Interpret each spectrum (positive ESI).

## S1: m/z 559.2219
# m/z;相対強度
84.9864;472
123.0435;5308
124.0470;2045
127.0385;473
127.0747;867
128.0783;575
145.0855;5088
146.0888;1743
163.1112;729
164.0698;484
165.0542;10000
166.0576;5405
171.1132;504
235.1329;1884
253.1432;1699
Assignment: Fragments with one fitting formula: 163.1112 C11H15O+, 145.0855 C7H13O3+, 127.0747 C7H11O2+, 123.0435 C7H7O2+. Formula: undetermined. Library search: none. Elutes at 547 s.

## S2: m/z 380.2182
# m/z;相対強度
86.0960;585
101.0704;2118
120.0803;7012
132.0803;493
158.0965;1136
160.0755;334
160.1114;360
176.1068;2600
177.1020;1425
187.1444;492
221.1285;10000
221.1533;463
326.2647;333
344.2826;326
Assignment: [M+H]+ of C19H29N3O5; a weak lead is Thr-Phe-Leu, CC(C)CC(NC(=O)C(Cc1ccccc1)NC(=O)C(N)C(C)O)C(=O)O or something close to it. Likely class: Polypeptides. Elutes at 547 s.
Assigned peaks: m/z 221.1533 C14H21O2+; m/z 221.1285 C12H17N2O2+; m/z 187.1444 C9H19N2O2+; m/z 177.1020 C10H13N2O+; m/z 176.1068 C11H14NO+; m/z 158.0965 C11H12N+; m/z 132.0803 C9H10N+; m/z 120.0803 C8H10N+; m/z 101.0704 C4H9N2O+; m/z 86.0960 C5H12N+
Possible structures for C19H29N3O5 [M+H]+ (probability): Thr-Phe-Leu, CC(C)CC(NC(=O)C(Cc1ccccc1)NC(=O)C(N)C(C)O)C(=O)O, p=22%; Thr-Phe-Ile, CCC(C)C(NC(=O)C(Cc1ccccc1)NC(=O)C(N)C(C)O)C(=O)O, p=9%; none of these, p=69%

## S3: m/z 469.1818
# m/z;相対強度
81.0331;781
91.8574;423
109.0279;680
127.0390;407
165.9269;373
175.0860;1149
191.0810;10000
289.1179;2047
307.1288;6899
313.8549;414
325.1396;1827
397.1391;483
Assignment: Best ion formula, uncertain: C21H29N2O10+. Elutes at 549 s.
Assigned peaks: m/z 397.1391 C21H21N2O6+ loss of H8O4; m/z 289.1179 C15H17N2O4+; m/z 191.0810 C10H11N2O2+; m/z 175.0860 C10H11N2O+; m/z 127.0390 C6H7O3+; m/z 109.0279 C6H5O2+; m/z 81.0331 C5H5O+

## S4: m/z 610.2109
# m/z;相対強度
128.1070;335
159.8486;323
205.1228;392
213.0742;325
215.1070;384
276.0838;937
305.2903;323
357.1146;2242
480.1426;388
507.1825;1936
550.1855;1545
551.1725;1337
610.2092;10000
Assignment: Likely formula C26H37NO14 ([M+Na]+, ion C26H37NNaO14+). Elutes at 549 s.
Assigned peaks: m/z 610.2092 C26H37NNaO14+ precursor; m/z 507.1825 C23H32NaO11+; m/z 357.1146 C14H22NaO9+; m/z 276.0838 C12H15NNaO5+; m/z 213.0742 C10H13O5+; m/z 128.1070 C7H14NO+

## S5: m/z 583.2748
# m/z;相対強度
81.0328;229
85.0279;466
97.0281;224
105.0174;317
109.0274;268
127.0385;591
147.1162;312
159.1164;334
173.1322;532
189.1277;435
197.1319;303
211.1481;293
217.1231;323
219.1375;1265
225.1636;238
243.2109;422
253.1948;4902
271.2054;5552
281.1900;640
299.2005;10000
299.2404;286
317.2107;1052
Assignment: Composition C29H43O12+; not identified further. Elutes at 550 s.
Assigned peaks: m/z 317.2107 C20H29O3+; m/z 271.2054 C19H27O+; m/z 253.1948 C19H25+; m/z 219.1375 C14H19O2+; m/z 173.1322 C13H17+; m/z 127.0385 C6H7O3+; m/z 85.0279 C4H5O2+

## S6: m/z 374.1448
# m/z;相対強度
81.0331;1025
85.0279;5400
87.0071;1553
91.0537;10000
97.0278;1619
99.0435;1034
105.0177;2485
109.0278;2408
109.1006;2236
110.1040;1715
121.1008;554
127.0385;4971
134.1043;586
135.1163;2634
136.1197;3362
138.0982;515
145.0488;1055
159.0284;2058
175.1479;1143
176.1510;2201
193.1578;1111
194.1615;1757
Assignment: [M+NH4]+ of C16H20O9; a weak lead is O=C(O)CC(=O)OCC1OC(OCc2ccccc2)C(O)C(O)C1O or something close to it. Elutes at 553 s.
Assigned peaks: m/z 193.1578 C13H21O+; m/z 175.1479 C13H19+; m/z 159.0284 C6H7O5+; m/z 145.0488 C6H9O4+; m/z 135.1163 C10H15+; m/z 127.0385 C6H7O3+; m/z 121.1008 C9H13+; m/z 109.1006 C8H13+; m/z 109.0278 C6H5O2+; m/z 105.0177 C3H5O4+; m/z 99.0435 C5H7O2+; m/z 97.0278 C5H5O2+; m/z 91.0537 C7H7+; m/z 87.0071 C3H3O3+; m/z 85.0279 C4H5O2+; m/z 81.0331 C5H5O+
Possible structures for C16H20O9 [M+NH4]+ (probability): O=C(O)CC(=O)OCC1OC(OCc2ccccc2)C(O)C(O)C1O, p=60%; none of these, p=40%

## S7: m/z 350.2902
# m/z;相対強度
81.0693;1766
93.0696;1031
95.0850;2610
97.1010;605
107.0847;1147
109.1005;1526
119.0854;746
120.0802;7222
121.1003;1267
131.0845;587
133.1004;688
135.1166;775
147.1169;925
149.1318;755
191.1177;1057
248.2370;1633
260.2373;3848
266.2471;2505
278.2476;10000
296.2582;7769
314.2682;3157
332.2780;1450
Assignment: Likely formula C18H39NO5 ([M+H]+, ion C18H40NO5+). Elutes at 553 s.
Assigned peaks: m/z 332.2780 C18H38NO4+ loss of H2O; m/z 314.2682 C18H36NO3+ loss of 2 H2O; m/z 296.2582 C18H34NO2+ loss of 3 H2O; m/z 278.2476 C18H32NO+ loss of H8O4; m/z 266.2471 C17H32NO+ loss of CH8O4; m/z 260.2373 C18H30N+ loss of H10O5; m/z 248.2370 C17H30N+; m/z 149.1318 C11H17+; m/z 147.1169 C11H15+; m/z 135.1166 C10H15+; m/z 133.1004 C10H13+; m/z 131.0845 C10H11+; m/z 121.1003 C9H13+; m/z 120.0802 C8H10N+; m/z 119.0854 C9H11+; m/z 109.1005 C8H13+; m/z 107.0847 C8H11+; m/z 97.1010 C7H13+; m/z 95.0850 C7H11+; m/z 93.0696 C7H9+; m/z 81.0693 C6H9+

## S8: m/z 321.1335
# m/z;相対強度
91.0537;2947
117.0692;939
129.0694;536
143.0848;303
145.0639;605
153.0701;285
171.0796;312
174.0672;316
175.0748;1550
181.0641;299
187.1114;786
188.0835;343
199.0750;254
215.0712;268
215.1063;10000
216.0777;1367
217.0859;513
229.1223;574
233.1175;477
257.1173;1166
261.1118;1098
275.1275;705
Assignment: Likely formula C17H20O6 ([M+H]+, ion C17H21O6+). Elutes at 554 s.
Assigned peaks: m/z 275.1275 C16H19O4+ loss of CH2O2; m/z 261.1118 C15H17O4+ loss of C2H4O2; m/z 229.1223 C15H17O2+ loss of C2H4O4; m/z 217.0859 C13H13O3+; m/z 216.0777 C13H12O3+•; m/z 215.1063 C14H15O2+; m/z 187.1114 C13H15O+; m/z 175.0748 C11H11O2+; m/z 145.0639 C10H9O+; m/z 129.0694 C10H9+; m/z 117.0692 C9H9+; m/z 91.0537 C7H7+

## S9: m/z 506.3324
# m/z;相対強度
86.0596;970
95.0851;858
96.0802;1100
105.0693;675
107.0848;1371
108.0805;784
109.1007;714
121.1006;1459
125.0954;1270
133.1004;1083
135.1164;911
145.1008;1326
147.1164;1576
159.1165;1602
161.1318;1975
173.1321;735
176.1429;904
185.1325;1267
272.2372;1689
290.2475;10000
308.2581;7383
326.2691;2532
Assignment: Fragments with one fitting formula: 173.1321 C13H17+, 161.1318 C12H17+, 159.1165 C12H15+, 147.1164 C11H15+, 145.1008 C11H13+, 135.1164 C10H15+, 133.1004 C10H13+, 125.0954 C8H13O+, 121.1006 C9H13+, 109.1007 C8H13+, 108.0805 C7H10N+, 107.0848 C8H11+, 105.0693 C8H9+, 96.0802 C6H10N+, 95.0851 C7H11+, 86.0596 C4H8NO+. Formula: undetermined. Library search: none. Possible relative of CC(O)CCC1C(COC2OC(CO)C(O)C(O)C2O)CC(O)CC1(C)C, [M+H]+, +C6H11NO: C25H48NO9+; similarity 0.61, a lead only. Elutes at 555 s.

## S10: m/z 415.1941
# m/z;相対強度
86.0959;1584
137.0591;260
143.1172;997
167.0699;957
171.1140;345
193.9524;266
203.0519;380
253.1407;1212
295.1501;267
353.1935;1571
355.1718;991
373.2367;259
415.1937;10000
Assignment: Precursor loses C2H4O2 to 355.1718, C6H10O5 to 253.1407. Fragments with one fitting formula: 167.0699 C9H11O3+, 143.1172 C7H15N2O+, 137.0591 C8H9O2+, 86.0959 C5H12N+. Formula: undetermined. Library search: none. Elutes at 555 s.

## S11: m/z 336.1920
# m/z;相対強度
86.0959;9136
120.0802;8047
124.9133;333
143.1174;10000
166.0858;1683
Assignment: [M+H]+ of C17H25N3O4; a weak lead is Gly-Leu-Phe, CC(C)CC(NC(=O)CN)C(=O)NC(Cc1ccccc1)C(=O)O or something close to it. Elutes at 557 s.
Assigned peaks: m/z 166.0858 C9H12NO2+; m/z 143.1174 C7H15N2O+; m/z 120.0802 C8H10N+; m/z 86.0959 C5H12N+
Possible structures for C17H25N3O4 [M+H]+ (probability): Gly-Leu-Phe, CC(C)CC(NC(=O)CN)C(=O)NC(Cc1ccccc1)C(=O)O, p=15%; Gly-Ile-Phe, CCC(C)C(NC(=O)CN)C(=O)NC(Cc1ccccc1)C(=O)O, p=3%; none of these, p=82%

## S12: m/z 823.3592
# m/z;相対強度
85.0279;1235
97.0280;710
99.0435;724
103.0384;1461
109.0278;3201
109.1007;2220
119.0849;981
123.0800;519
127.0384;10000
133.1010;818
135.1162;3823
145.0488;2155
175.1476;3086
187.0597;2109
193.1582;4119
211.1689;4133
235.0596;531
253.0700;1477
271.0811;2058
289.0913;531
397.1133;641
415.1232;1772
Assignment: Fragments with one fitting formula: 145.0488 C6H9O4+, 135.1162 C10H15+, 133.1010 C10H13+, 127.0384 C6H7O3+, 123.0800 C8H11O+, 119.0849 C9H11+, 109.1007 C8H13+, 109.0278 C6H5O2+, 103.0384 C4H7O3+, 99.0435 C5H7O2+, 97.0280 C5H5O2+, 85.0279 C4H5O2+. Formula: undetermined. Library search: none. Elutes at 559 s.

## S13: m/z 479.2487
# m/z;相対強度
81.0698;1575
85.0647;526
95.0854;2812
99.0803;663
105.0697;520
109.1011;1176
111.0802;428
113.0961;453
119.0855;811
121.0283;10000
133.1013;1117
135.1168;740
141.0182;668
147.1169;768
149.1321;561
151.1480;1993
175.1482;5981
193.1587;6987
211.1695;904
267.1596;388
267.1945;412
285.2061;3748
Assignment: Best ion formula, uncertain: C22H39O11+. This ion alone may not settle the call. Elutes at 559 s.
Assigned peaks: m/z 267.1945 C16H27O3+; m/z 193.1587 C13H21O+; m/z 175.1482 C13H19+; m/z 151.1480 C11H19+; m/z 149.1321 C11H17+; m/z 147.1169 C11H15+; m/z 141.0182 C6H5O4+; m/z 135.1168 C10H15+; m/z 133.1013 C10H13+; m/z 121.0283 C7H5O2+; m/z 119.0855 C9H11+; m/z 113.0961 C7H13O+; m/z 111.0802 C7H11O+; m/z 109.1011 C8H13+; m/z 105.0697 C8H9+; m/z 99.0803 C6H11O+; m/z 95.0854 C7H11+; m/z 85.0647 C5H9O+; m/z 81.0698 C6H9+

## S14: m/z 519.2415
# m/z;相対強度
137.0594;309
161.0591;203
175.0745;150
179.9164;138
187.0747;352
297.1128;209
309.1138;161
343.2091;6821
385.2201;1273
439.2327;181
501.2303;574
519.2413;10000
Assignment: Likely formula C22H40O12 ([M+Na]+, ion C22H40NaO12+). Elutes at 560 s.

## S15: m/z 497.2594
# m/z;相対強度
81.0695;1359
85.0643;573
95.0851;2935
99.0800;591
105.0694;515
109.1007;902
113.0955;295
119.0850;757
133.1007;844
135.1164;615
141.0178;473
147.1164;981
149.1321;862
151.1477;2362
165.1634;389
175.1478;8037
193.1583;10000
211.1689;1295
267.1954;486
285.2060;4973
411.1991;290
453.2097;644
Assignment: Likely formula C22H40O12 ([M+H]+, ion C22H41O12+). Likely class: Fatty Acyls. Elutes at 560 s.
Assigned peaks: m/z 285.2060 C16H29O4+; m/z 267.1954 C16H27O3+; m/z 211.1689 C13H23O2+; m/z 193.1583 C13H21O+; m/z 175.1478 C13H19+; m/z 151.1477 C11H19+; m/z 149.1321 C11H17+; m/z 147.1164 C11H15+; m/z 141.0178 C6H5O4+; m/z 135.1164 C10H15+; m/z 133.1007 C10H13+; m/z 119.0850 C9H11+; m/z 109.1007 C8H13+; m/z 105.0694 C8H9+; m/z 99.0800 C6H11O+; m/z 95.0851 C7H11+; m/z 85.0643 C5H9O+; m/z 81.0695 C6H9+

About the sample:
Source: Sorghum bicolor
Mass spectrometer: Orbitrap Fusion
Study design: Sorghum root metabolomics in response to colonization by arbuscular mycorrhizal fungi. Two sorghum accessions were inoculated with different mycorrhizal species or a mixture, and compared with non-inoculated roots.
Run details: strain: accession PI56; method: HSS T3 reversed-phase LC, positive ESI, Orbitrap Fusion; material: root
Study: Sorghum Root Metabolomics
MassIVE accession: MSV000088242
